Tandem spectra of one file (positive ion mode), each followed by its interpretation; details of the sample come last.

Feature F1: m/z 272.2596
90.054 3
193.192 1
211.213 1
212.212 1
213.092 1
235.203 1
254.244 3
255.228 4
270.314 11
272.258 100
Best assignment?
Composition C16H34NO2+; not identified further. A better scan would help confirm this. Eluted at 6.1 min.

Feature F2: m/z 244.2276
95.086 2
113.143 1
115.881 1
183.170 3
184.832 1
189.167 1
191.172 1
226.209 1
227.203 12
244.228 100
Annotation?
Composition C14H30NO2+; not identified further. A better scan would help confirm this. Eluted at 5.4 min.

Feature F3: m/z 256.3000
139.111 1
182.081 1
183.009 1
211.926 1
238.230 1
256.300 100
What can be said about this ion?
Tentative composition C17H38N+. Eluted at 5.6 min.

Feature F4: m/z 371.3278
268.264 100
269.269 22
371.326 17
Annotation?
Tentative composition C21H43N2O3+. (p = 0.81). Eluted at 5.3 min.
Assigned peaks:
  371.326: C21H43N2O3+ precursor
  268.264: C17H34NO+

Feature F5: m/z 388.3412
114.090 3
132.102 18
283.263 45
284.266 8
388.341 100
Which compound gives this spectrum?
Likely 2-[bis(2-hydroxyethyl)amino]ethyl hexadecanoate, CCCCCCCCCCCCCCCC(=O)OCCN(CCO)CCO or a close isomer (C22H45NO4, [M+H]+). Likely class: Fatty Acyls. (p = 0.71). Eluted at 6.0 min.
Chance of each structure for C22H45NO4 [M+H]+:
  2-[bis(2-hydroxyethyl)amino]ethyl hexadecanoate, CCCCCCCCCCCCCCCC(=O)OCCN(CCO)CCO: 0.71
  none of these: 0.29
Assigned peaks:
  388.341: C22H46NO4+ precursor
  283.263: C18H35O2+
  132.102: C6H14NO2+
  114.090: C6H12NO+

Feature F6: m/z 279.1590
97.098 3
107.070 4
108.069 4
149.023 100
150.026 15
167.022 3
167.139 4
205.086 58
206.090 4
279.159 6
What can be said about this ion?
C16H23O4+; most likely C16H22O4 as [M+H]+. No structure assigned. Likely class: Benzene and substituted derivatives. A better scan would help confirm this. (p = 0.81). Eluted at 6.3 min.
Chance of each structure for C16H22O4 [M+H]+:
  Dibutyl phthalate, CCCCOC(=O)c1ccccc1C(=O)OCCCC: 0.30
  Diisobutyl phthalate, CC(C)COC(=O)c1ccccc1C(=O)OCC(C)C: 0.03
  none of these: 0.67
Assigned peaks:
  279.159: C16H23O4+ precursor
  205.086: C12H13O3+
  149.023: C8H5O3+
  107.070: C4H11O3+

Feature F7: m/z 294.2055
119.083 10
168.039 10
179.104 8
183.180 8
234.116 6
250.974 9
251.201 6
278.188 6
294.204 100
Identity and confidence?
Tentative composition C17H28NO3+. A better scan would help confirm this. Eluted at 5.7 min.

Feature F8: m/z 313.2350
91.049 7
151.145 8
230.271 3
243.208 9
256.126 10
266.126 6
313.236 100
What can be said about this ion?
Tentative composition C18H33O4+. A better scan would help confirm this. Eluted at 5.9 min.

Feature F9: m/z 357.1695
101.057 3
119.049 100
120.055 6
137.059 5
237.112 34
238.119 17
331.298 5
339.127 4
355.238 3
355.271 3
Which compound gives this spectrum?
C21H25O5+; most likely C21H24O5 as [M+H]+. No structure assigned. (p = 0.80). Eluted at 5.5 min.
Assigned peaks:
  238.119: C13H18O4+•
  237.112: C13H17O4+
  137.059: C8H9O2+
  119.049: C8H7O+

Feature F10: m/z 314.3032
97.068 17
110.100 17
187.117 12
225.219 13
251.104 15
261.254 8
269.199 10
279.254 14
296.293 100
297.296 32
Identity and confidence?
Tentative composition C19H40NO2+. Eluted at 5.7 min.

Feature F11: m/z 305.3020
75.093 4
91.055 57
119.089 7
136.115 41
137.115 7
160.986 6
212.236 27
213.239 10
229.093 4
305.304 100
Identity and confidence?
Tentative composition C21H38N+. What was isolated is the M+1 isotope of that ion. (p = 0.80). Eluted at 5.5 min.

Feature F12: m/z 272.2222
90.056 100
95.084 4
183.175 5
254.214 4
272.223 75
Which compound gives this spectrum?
Likely 2-(dodecanoylamino)propanoic acid, CCCCCCCCCCCC(=O)NC(C)C(=O)O or a close isomer (C15H29NO3, [M+H]+). Likely class: Carboxylic acids and derivatives. (p = 0.81). Eluted at 5.8 min.
Chance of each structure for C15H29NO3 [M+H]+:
  2-(dodecanoylamino)propanoic acid, CCCCCCCCCCCC(=O)NC(C)C(=O)O: 0.40
  N-Dodecanoyl-N-methylglycine, CCCCCCCCCCCC(=O)N(C)CC(=O)O: 0.17
  none of these: 0.43
Assigned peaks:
  272.223: C15H30NO3+ precursor
  183.175: C12H23O+
  90.056: C3H8NO2+

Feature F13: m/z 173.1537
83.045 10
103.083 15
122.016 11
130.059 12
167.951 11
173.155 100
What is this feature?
Tentative composition C10H21O2+. Eluted at 5.5 min.

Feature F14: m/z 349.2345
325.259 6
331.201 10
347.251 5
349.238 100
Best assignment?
Tentative composition C19H34NaO4+. Another ion of the same compound would help confirm this. Eluted at 6.4 min.

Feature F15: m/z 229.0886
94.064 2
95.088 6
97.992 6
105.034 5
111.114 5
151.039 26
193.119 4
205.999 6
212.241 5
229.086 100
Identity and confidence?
Candidate ion formulas, none certain: C11H17O3S+ (score 0.09, explains 33%). Eluted at 5.4 min.

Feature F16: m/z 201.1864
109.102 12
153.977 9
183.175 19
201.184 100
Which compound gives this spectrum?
C12H25O2+; most likely C12H24O2 as [M+H]+. No structure assigned. A better scan would help confirm this. (p = 0.76). Eluted at 6.3 min.
Chance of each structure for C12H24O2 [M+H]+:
  Decyl acetate, CCCCCCCCCCOC(C)=O: 0.20
  Methyl undecanoate, CCCCCCCCCCC(=O)OC: 0.08
  methyl 7,8-dimethylnonanoate, COC(=O)CCCCCC(C)C(C)C: 0.03
  none of these: 0.69
Assigned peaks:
  201.184: C12H25O2+ precursor
  183.175: C12H23O+
  109.102: C8H13+

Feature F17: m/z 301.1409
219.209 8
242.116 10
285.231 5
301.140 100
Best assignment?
Tentative composition C16H22NaO4+. A better scan would help confirm this. Eluted at 6.2 min.

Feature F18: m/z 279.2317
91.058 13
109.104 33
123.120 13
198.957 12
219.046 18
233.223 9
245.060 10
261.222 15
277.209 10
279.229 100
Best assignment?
Composition C18H31O2+; not identified further. Eluted at 5.9 min.

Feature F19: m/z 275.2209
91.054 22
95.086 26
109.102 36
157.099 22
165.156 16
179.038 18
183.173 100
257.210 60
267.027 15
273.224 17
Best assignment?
Tentatively the lipid MG 12:0 (C15H30O4, [M+H]+). (p = 0.62). Eluted at 5.8 min.
Assigned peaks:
  257.210: C15H29O3+
  183.173: C12H23O+
  109.102: C8H13+
  95.086: C7H11+
  91.054: C7H7+

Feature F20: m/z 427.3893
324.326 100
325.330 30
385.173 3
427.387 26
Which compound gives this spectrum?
[M+H]+ of C25H50N2O3; a weak lead is carboxymethyl-dimethyl-[3-(octadecanoylamino)propyl]azanium, CCCCCCCCCCCCCCCCCC(=O)NCCC[N+](C)(C)CC(=O)[O-] or something close to it. (p = 0.68). Eluted at 6.4 min.
Chance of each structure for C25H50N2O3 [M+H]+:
  carboxymethyl-dimethyl-[3-(octadecanoylamino)propyl]azanium, CCCCCCCCCCCCCCCCCC(=O)NCCC[N+](C)(C)CC(=O)[O-]: 0.68
  CC(C)CCCCCCCCCCCCCCC(=O)NCCC[N+](C)(C)CC(=O)[O-]: 0.06
  none of these: 0.26
Assigned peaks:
  324.326: C21H42NO+

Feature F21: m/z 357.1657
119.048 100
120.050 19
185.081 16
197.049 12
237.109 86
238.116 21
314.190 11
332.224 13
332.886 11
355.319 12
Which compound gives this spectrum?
Candidate ion formulas, none certain: C16H25N2O7+ (score 0.10, explains 50%). Eluted at 5.5 min.

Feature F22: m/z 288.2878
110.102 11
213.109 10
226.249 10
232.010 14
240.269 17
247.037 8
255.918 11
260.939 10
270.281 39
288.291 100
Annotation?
Composition C17H38NO2+; not identified further. A better scan would help confirm this. Eluted at 5.4 min.

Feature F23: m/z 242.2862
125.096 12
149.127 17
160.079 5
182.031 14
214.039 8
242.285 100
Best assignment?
Tentative composition C16H36N+. A better scan would help confirm this. Eluted at 5.9 min.

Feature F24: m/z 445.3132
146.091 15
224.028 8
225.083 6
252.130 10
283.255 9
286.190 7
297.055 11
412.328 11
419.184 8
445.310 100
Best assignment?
Composition C22H46NaO7+; not identified further. Another ion of the same compound would help confirm this. Eluted at 6.0 min.

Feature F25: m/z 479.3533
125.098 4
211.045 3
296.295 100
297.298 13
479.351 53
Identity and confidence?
[M+H]+ of C24H50N2O5S; a weak lead is CCCCCCCCCCCCCCCC(=O)NCCC[N+](C)(C)CC(O)CS(=O)(=O)[O-] or something close to it. A better scan would help confirm this. (p = 0.66). Eluted at 5.8 min.
Chance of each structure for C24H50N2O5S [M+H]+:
  CCCCCCCCCCCCCCCC(=O)NCCC[N+](C)(C)CC(O)CS(=O)(=O)[O-]: 0.66
  none of these: 0.34
Assigned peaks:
  479.351: C24H51N2O5S+ precursor
  296.295: C19H38NO+

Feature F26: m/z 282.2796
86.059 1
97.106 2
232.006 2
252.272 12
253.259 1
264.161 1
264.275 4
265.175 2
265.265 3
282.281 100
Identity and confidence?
C18H36NO+; most likely C18H35NO as [M+H]+. No structure assigned. Eluted at 5.5 min.

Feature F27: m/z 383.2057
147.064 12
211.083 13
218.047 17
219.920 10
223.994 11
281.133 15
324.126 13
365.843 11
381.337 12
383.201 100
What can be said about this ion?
Tentative composition C18H32NaO7+. A better scan would help confirm this. Eluted at 6.3 min.

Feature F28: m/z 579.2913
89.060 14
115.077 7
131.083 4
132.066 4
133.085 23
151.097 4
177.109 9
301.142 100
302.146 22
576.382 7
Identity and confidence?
Tentative composition C32H44NaO8+. A better scan would help confirm this. (p = 0.78). Eluted at 6.3 min.

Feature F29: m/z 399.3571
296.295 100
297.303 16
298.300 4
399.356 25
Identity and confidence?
Likely pendecamaine, CCCCCCCCCCCCCCCC(=O)NCCC[N+](C)(C)CC(=O)[O-] or a close isomer (C23H46N2O3, [M+H]+). Likely class: Carboxylic acids and derivatives. (p = 0.79). Eluted at 5.9 min.
Chance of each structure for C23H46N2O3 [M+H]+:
  pendecamaine, CCCCCCCCCCCCCCCC(=O)NCCC[N+](C)(C)CC(=O)[O-]: 0.79
  none of these: 0.21
Assigned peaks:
  399.356: C23H47N2O3+ precursor
  296.295: C19H38NO+

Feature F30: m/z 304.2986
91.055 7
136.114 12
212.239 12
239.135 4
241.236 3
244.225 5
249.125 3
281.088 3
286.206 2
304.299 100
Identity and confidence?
Composition C21H38N+; not identified further. Eluted at 5.4 min.

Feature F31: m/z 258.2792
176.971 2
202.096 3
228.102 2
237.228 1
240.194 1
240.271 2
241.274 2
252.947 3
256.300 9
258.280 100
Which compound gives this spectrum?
Tentative composition C16H36NO+. A better scan would help confirm this. Eluted at 5.6 min.

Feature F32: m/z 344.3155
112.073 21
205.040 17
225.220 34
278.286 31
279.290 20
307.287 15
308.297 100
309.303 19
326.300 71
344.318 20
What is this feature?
Composition C20H42NO3+; not identified further. Eluted at 5.4 min.

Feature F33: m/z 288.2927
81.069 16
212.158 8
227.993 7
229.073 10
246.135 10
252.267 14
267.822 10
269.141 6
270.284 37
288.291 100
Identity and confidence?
Neutral losses: H2O to 270.284. By mass alone: 81.069 C6H9+. Eluted at 5.4 min.

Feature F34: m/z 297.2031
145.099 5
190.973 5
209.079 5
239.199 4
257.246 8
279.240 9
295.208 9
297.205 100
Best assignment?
Composition C15H30NaO4+; not identified further. Another ion of the same compound would help confirm this. Eluted at 5.8 min.

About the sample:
Organism or sample type: Homo sapiens
MS platform: maXis
Preparation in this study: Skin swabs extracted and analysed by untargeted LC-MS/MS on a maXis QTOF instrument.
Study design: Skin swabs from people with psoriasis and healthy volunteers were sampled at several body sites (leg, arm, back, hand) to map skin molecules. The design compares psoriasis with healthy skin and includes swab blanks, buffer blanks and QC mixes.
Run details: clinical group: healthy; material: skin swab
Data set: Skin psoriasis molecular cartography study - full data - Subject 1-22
